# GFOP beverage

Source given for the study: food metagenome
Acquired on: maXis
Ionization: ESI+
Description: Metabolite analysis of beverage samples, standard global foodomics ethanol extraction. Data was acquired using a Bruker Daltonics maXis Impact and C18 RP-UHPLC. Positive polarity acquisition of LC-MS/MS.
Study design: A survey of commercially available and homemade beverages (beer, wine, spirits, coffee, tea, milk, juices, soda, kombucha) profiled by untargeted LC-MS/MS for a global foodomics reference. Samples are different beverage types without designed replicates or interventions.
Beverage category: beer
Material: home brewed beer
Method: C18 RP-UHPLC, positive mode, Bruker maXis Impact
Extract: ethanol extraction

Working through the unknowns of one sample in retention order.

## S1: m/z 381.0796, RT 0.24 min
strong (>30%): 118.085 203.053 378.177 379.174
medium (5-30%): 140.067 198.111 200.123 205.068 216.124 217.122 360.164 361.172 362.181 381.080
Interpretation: Ion formula C15H18NaO10+; adduct and structure open. This scan alone may not settle the call.

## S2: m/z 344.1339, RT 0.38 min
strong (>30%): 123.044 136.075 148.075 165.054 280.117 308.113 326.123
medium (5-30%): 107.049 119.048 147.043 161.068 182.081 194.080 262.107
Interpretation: Likely N-Fructosyl tyrosine, O=C(O)C(Cc1ccc(O)cc1)NCC1(O)OC(CO)C(O)C1O or a close isomer (C15H21NO8, [M+H]+). Class: Carboxylic acids and derivatives. Estimated probability 0.81.
Structure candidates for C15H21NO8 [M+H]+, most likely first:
- 0.16 N-(1-deoxy-fructopyranos-1-yl)-tyrosine betaine, O=C(O)C(Cc1ccc(O)cc1)NCC1(O)OCC(O)C(O)C1O
- 0.16 N-Fructosyl tyrosine, O=C(O)C(Cc1ccc(O)cc1)NCC1(O)OC(CO)C(O)C1O
- 0.04 O=C(O)C(Cc1ccc(O)cc1)NCC(=O)C(O)C(O)C(O)CO
- 0.64 something else
Assigned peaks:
- m/z 326.123 C15H20NO7+
- m/z 308.113 C15H18NO6+
- m/z 280.117 C14H18NO5+
- m/z 262.107 C14H16NO4+
- m/z 194.080 C10H12NO3+
- m/z 182.081 C9H12NO3+
- m/z 165.054 C9H9O3+
- m/z 148.075 C9H10NO+
- m/z 147.043 C9H7O2+
- m/z 136.075 C8H10NO+
- m/z 123.044 C7H7O2+
- m/z 119.048 C8H7O+
- m/z 107.049 C7H7O+

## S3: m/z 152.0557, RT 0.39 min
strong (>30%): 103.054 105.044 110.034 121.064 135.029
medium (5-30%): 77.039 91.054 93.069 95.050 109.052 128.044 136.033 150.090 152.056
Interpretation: Ion formula C5H6N5O+; adduct and structure open. Much of the strong signal is not assigned to this ion.

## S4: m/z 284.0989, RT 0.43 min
strong (>30%): 136.061 152.056
medium (5-30%): 135.029 137.045 150.076 153.042 153.055
weak (<5%): 124.038 137.063
Interpretation: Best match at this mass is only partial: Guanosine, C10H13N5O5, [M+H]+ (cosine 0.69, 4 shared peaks). Mass differences fit C5H8O4 to 152.056.

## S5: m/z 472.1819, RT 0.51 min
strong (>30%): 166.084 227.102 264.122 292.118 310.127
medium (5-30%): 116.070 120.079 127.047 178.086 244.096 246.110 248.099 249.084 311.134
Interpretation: Ion formula probably C21H30NO11+. Estimated probability 0.81.
Structure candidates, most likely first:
- 0.26 O=C(O)C(Cc1ccccc1)NCC1(O)OCC(O)C(OC2OC(CO)C(O)C(O)C2O)C1O as [M+H-H2O]+
- 0.04 O=C(O)C(Cc1ccccc1)NCC12OCC3OC(CO)(OCC(O1)C(O)C2O)C(O)C3O as [M+H]+ (in silico)
- 0.70 something else
Assigned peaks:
- m/z 311.134 C12H23O9+
- m/z 310.127 C15H20NO6+
- m/z 292.118 C15H18NO5+
- m/z 264.122 C14H18NO4+
- m/z 246.110 C14H16NO3+
- m/z 244.096 C14H14NO3+
- m/z 178.086 C10H12NO2+
- m/z 166.084 C9H12NO2+
- m/z 120.079 C8H10N+
- m/z 116.070 C5H10NO2+

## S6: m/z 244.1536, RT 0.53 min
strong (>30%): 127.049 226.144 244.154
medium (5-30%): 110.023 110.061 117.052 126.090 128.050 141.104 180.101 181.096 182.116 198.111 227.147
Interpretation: Mass differences fit C2H6O to 198.111. By mass alone: 110.061 C6H8NO+.

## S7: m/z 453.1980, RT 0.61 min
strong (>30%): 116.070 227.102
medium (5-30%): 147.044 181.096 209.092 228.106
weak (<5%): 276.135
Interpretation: Ion formula probably C20H29N4O8+. Estimated probability 0.81.
Assigned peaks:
- m/z 227.102 C10H15N2O4+
- m/z 209.092 C10H13N2O3+
- m/z 181.096 C9H13N2O2+
- m/z 147.044 C9H7O2+
- m/z 116.070 C5H10NO2+

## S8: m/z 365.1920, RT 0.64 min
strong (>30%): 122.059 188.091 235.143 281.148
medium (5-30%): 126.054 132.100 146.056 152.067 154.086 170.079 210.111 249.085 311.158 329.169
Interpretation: C15H29N2O8+; most likely C15H28N2O8 as [M+H]+. No structure assigned. Class: Carboxylic acids and derivatives. Estimated probability 0.88.
Structure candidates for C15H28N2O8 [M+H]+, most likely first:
- 0.08 CC(C)CC(NC(=O)C(C)NCC(=O)C(O)C(O)C(O)CO)C(=O)O (in silico)
- 0.04 CC(C)CC(NC(=O)C(C)NC(C=O)C(O)C(O)C(O)CO)C(=O)O (in silico)
- 0.88 something else
Assigned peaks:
- m/z 329.169 C15H25N2O6+
- m/z 311.158 C15H23N2O5+
- m/z 281.148 C14H21N2O4+
- m/z 249.085 C12H13N2O4+
- m/z 235.143 C13H19N2O2+
- m/z 188.091 C8H14NO4+
- m/z 170.079 C8H12NO3+
- m/z 154.086 C8H12NO2+
- m/z 132.100 C6H14NO2+
- m/z 126.054 C6H8NO2+
- m/z 122.059 C7H8NO+

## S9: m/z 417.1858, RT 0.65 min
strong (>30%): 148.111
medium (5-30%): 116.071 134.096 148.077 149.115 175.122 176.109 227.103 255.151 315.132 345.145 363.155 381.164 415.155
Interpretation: Mass differences fit 3 H2O to 363.155. By mass alone: 148.111 C10H14N+, 134.096 C9H12N+, 116.071 C5H10NO2+.

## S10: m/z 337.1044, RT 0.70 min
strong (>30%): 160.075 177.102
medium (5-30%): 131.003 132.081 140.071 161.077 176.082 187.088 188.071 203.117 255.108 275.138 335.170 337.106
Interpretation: By mass alone: 140.071 C7H10NO2+, 132.081 C9H10N+.

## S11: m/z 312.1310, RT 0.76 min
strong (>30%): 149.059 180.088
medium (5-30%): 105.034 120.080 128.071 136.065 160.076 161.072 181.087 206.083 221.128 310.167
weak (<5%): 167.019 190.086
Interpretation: C12H18N5O5+; most likely C12H17N5O5 as [M+H]+. No structure assigned. Class: Purine nucleosides. Estimated probability 0.83.
Structure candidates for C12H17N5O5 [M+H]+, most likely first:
- 0.26 N2,N2-Dimethylguanosine, CN(C)c1nc2c(ncn2C2OC(CO)C(O)C2O)c(=O)[nH]1
- 0.74 something else
Assigned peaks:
- m/z 180.088 C7H10N5O+
- m/z 167.019 C5H3N4O3+
- m/z 160.076 C10H10NO+
- m/z 149.059 C9H9O2+
- m/z 128.071 C6H10NO2+
- m/z 120.080 C8H10N+
- m/z 105.034 C7H5O+

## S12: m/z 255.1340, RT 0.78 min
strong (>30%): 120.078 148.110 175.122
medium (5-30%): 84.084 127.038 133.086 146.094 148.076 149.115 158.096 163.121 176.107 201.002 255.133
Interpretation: Ion formula probably C12H19N2O4+. This spectrum alone may not be enough to confirm it. Estimated probability 0.50.
Assigned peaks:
- m/z 255.133 precursor
- m/z 176.107 C11H14NO+
- m/z 175.122 C11H15N2+
- m/z 163.121 C10H15N2+
- m/z 158.096 C11H12N+
- m/z 148.110 C10H14N+
- m/z 148.076 C9H10NO+
- m/z 146.094 C10H12N+
- m/z 133.086 C6H13O3+
- m/z 127.038 C6H7O3+

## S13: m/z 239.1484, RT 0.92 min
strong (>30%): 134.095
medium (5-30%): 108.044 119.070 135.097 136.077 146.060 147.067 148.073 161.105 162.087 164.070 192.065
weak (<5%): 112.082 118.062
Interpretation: Candidate ion formulas, none certain: C11H19N4O2+ 0.43. By mass alone: 119.070 C5H11O3+.

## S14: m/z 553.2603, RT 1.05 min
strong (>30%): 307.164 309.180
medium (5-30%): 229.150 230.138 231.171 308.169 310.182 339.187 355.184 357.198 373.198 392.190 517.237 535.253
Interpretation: Ion formula probably C23H41N2O13+. Estimated probability 0.52.
Assigned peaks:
- m/z 517.237 C23H37N2O11+
- m/z 392.190 C17H30NO9+
- m/z 373.198 C22H29O5+
- m/z 357.198 C17H29N2O6+
- m/z 355.184 C17H27N2O6+
- m/z 309.180 C16H25N2O4+
- m/z 231.171 C16H23O+
- m/z 230.138 C11H20NO4+

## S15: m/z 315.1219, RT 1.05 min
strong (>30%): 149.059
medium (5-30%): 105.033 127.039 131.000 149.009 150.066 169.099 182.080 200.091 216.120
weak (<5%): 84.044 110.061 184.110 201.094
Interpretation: [M+H]+ of C18H18O5, probably Diethylene glycol dibenzoate, O=C(OCCOCCOC(=O)c1ccccc1)c1ccccc1. This scan alone may not settle the call. Estimated probability 0.77.
Structure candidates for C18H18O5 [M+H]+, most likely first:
- 0.77 Diethylene glycol dibenzoate, O=C(OCCOCCOC(=O)c1ccccc1)c1ccccc1
- 0.23 something else
Assigned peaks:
- m/z 149.059 C9H9O2+
- m/z 127.039 C6H7O3+
- m/z 105.033 C7H5O+ benzoyl

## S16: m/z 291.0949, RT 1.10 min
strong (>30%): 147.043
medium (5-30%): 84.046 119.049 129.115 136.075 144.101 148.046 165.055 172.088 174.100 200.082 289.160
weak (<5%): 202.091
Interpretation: Candidate ion formulas, none certain: C14H15N2O5+ 0.10.

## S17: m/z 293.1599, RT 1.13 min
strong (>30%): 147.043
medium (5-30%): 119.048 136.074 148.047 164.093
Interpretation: Tentatively N=C(N)NCC(O)CCNC(=O)C=Cc1ccc(O)cc1 (C14H20N4O3, [M+H]+). Estimated probability 0.54.
Structure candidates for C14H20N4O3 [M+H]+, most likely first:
- 0.54 N=C(N)NCC(O)CCNC(=O)C=Cc1ccc(O)cc1
- 0.03 NC(N)=NCCC(O)CNC(=O)C=Cc1ccc(O)cc1
- 0.43 something else
Assigned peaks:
- m/z 164.093 C9H12N2O+•
- m/z 147.043 C9H7O2+
- m/z 119.048 C8H7O+

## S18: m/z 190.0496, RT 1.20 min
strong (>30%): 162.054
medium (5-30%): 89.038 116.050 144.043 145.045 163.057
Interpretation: [M+H]+ of C10H7NO3, probably Kynurenic acid, O=C(O)c1cc(=O)c2ccccc2[nH]1. Class: Quinolines and derivatives. Estimated probability 0.79.
Structure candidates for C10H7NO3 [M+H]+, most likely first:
- 0.79 Kynurenic acid, O=C(O)c1cc(=O)c2ccccc2[nH]1
- 0.05 8-hydroxy-2-quinolinecarboxylic acid, O=C(O)c1ccc2cccc(O)c2n1
- 0.16 something else
Assigned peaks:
- m/z 162.054 C9H8NO2+
- m/z 144.043 C9H6NO+
- m/z 116.050 C8H6N+
- m/z 89.038 C7H5+

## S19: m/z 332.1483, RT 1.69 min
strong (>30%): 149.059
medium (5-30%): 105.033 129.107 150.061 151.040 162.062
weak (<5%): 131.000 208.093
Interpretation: Likely Diethylene glycol dibenzoate, O=C(OCCOCCOC(=O)c1ccccc1)c1ccccc1 or a close isomer (C18H18O5, [M+NH4]+). Class: Benzene and substituted derivatives. Estimated probability 0.87.
Structure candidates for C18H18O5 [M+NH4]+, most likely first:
- 0.48 Diethylene glycol dibenzoate, O=C(OCCOCCOC(=O)c1ccccc1)c1ccccc1
- 0.52 something else
Assigned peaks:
- m/z 149.059 C9H9O2+
- m/z 105.033 C7H5O+

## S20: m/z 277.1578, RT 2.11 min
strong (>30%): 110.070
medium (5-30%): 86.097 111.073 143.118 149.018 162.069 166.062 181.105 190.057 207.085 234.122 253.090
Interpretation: By mass alone: 143.118 C7H15N2O+, 86.097 C5H12N+. Often a marker: 86.097 (leucine or isoleucine immonium); isomers are possible.

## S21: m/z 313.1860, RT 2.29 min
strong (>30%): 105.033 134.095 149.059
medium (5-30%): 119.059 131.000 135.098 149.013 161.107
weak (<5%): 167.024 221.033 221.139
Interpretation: Candidate ion formulas, none certain: C14H25N4O4+ 0.20.

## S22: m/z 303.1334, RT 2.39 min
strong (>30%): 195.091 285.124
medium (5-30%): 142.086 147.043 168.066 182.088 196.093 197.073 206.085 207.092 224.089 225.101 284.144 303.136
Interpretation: Tentatively Aspergillspin B, OCC(O)C(O)CC(O)c1nccc2c1[nH]c1ccccc12 (C16H18N2O4, [M+H]+). Class: Harmala alkaloids. Estimated probability 0.61.
Structure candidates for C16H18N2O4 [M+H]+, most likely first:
- 0.61 Aspergillspin B, OCC(O)C(O)CC(O)c1nccc2c1[nH]c1ccccc12
- 0.39 something else
Assigned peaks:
- m/z 285.124 C16H17N2O3+
- m/z 225.101 C14H13N2O+
- m/z 224.089 C11H14NO4+
- m/z 207.092 C14H11N2+
- m/z 195.091 C13H11N2+
- m/z 147.043 C9H7O2+
- m/z 142.086 C7H12NO2+

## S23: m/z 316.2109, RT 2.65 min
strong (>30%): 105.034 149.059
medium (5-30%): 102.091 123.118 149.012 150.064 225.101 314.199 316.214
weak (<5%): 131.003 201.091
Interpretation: C16H30NO5+; most likely C16H29NO5 as [M+H]+. No structure assigned. This scan alone may not settle the call. Estimated probability 0.79.
Structure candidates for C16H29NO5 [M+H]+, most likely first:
- 0.09 COC(=O)CCC(=O)OCCN1C(C)(C)CC(O)CC1(C)C
- 0.03 CC1(C)CC(OC(=O)CCCC(=O)O)CC(C)(C)N1CCO (in silico)
- 0.88 something else
Assigned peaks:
- m/z 316.214 precursor
- m/z 149.059 C9H9O2+
- m/z 105.034 C7H5O+
- m/z 102.091 C5H12NO+

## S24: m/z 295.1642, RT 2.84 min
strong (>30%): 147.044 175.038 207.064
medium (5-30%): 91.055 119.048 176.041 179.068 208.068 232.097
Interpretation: Ion formula C15H23N2O4+; adduct and structure open. Estimated probability 0.99.
Assigned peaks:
- m/z 207.064 C11H11O4+
- m/z 179.068 C10H11O3+
- m/z 147.044 C9H7O2+
- m/z 119.048 C8H7O+

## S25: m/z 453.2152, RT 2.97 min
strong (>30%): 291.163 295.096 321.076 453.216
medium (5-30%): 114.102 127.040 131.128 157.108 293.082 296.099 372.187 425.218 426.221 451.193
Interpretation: Mass differences fit CO to 425.218, C6H10O5 to 291.163. By mass alone: 131.128 C5H15N4+.

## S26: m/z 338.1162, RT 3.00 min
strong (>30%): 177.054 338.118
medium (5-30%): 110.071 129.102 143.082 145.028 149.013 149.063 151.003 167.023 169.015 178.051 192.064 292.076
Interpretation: Candidate ion formulas, none certain: C15H20N3O4S+ 0.53. The first would be C15H19N3O4S as [M+H]+. Under C15H20N3O4S+: main product ions: 192.064 C10H10NO3+, 178.051 C6H12NO3S+, 177.054 C10H9O3+, 149.063 C6H13O2S+, 145.028 C9H5O2+, 129.102 C6H13N2O+, 110.071 C5H8N3+.

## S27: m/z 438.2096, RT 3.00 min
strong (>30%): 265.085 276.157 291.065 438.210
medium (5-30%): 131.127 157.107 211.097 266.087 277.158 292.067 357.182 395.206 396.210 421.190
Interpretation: Mass differences fit C6H10O5 to 276.157.

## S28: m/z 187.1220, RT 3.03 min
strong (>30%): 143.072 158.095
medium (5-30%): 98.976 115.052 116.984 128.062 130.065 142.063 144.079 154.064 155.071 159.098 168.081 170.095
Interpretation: Tentatively Tetrahydroharman, CC1NCCc2c1[nH]c1ccccc21 (C12H14N2, [M+H]+). Estimated probability 0.62.
Structure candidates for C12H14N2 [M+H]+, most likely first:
- 0.62 Tetrahydroharman, CC1NCCc2c1[nH]c1ccccc21
- 0.06 1-methyl-2,3,4,5-tetrahydro-1H-pyrido[4,3-b]indole, CC1NCCc2[nH]c3ccccc3c21
- 0.32 something else
Assigned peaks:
- m/z 170.095 C12H12N+
- m/z 158.095 C11H12N+
- m/z 155.071 C11H9N+•
- m/z 144.079 C10H10N+
- m/z 143.072 C10H9N+•
- m/z 142.063 C10H8N+
- m/z 130.065 C9H8N+
- m/z 128.062 C10H8+•

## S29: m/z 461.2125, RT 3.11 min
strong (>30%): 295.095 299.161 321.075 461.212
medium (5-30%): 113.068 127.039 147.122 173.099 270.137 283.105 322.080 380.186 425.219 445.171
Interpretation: Mass differences fit C6H10O5 to 299.161. By mass alone: 147.122 C5H15N4O+, 127.039 C6H7O3+.
